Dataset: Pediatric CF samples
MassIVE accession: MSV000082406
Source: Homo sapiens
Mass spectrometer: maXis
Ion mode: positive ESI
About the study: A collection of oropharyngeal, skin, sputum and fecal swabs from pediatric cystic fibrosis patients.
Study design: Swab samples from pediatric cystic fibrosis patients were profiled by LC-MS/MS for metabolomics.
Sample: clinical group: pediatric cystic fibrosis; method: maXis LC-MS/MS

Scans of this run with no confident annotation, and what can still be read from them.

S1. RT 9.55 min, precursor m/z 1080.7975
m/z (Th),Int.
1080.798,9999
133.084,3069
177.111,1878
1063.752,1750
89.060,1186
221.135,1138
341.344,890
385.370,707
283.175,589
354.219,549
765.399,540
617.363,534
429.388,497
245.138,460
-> Tentative composition C54H114NO19+. The call may need more than this one scan.

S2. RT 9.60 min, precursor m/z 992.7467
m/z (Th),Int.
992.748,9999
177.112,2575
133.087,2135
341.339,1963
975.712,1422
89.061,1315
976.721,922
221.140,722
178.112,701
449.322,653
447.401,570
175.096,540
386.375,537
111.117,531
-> By mass alone: 111.117 C8H15+.

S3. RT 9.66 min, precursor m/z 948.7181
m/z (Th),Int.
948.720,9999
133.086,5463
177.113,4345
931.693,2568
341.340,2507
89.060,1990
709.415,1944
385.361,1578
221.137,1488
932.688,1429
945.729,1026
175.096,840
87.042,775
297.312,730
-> Tentative composition C48H102NO16+.
Peaks:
89.060: C4H9O2+
133.086: C6H13O3+
175.096: C8H15O4+
221.137: C10H21O5+
341.340: C22H45O2+
931.693: C48H99O16+ (loss of NH3)
932.688: C47H98NO16+ (loss of CH4)
948.720: C48H102NO16+ precursor

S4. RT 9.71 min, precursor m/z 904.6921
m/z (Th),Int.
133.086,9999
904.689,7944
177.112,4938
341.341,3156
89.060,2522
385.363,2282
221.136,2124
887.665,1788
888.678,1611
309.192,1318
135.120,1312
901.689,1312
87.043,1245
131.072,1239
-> Tentative composition C46H98NO15+.
Candidates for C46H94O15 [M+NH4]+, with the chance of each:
CCCCCCCCCCCCCCCCCCOCCOCCOCCOCCOCCOCCOCCOCCOCCOCCOCCOCCOCCOCCO (0.37)
something else (0.63)
Peaks:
87.043: C4H7O2+
89.060: C4H9O2+
133.086: C6H13O3+
177.112: C8H17O4+
309.192: C17H27NO4+•
341.341: C22H45O2+
887.665: C46H95O15+ (loss of NH3)
904.689: C46H98NO15+ precursor

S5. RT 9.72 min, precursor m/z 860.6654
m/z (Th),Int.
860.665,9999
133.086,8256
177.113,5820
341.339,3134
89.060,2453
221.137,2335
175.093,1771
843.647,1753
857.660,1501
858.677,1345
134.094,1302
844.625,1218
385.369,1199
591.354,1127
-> Tentative composition C44H94NO14+. Class: Organooxygen compounds.
Candidates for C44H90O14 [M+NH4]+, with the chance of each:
CCCCCCCCCCCCCCCCCCOCCOCCOCCOCCOCCOCCOCCOCCOCCOCCOCCOCCOCCO (0.20)
something else (0.80)
Peaks:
89.060: C4H9O2+
133.086: C6H13O3+
221.137: C10H21O5+
341.339: C22H45O2+
385.369: C27H47N+•
591.354: C26H55O14+
860.665: C44H94NO14+ precursor

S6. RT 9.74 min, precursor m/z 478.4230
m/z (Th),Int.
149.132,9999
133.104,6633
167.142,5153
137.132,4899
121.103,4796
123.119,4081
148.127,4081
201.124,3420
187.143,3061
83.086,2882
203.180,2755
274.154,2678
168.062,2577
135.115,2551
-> The ion is C30H56NO3+.

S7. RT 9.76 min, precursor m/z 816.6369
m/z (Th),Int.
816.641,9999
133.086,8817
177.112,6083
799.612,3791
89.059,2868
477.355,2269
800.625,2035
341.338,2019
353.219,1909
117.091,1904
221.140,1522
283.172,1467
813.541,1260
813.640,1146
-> Mass differences fit NH3 to 799.612. By mass alone: 133.086 C6H13O3+, 117.091 C6H13O2+. Commonly read as 133.086 (polyethylene glycol unit), though other structures fit.

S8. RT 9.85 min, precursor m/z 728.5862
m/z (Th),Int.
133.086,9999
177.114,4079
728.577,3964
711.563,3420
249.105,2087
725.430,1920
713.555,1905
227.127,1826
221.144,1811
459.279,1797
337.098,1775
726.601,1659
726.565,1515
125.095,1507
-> Tentative composition C38H82NO11+.
Peaks:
125.095: C8H13O+
227.127: C12H19O4+
459.279: C20H43O11+
711.563: C38H79O11+ (loss of NH3)
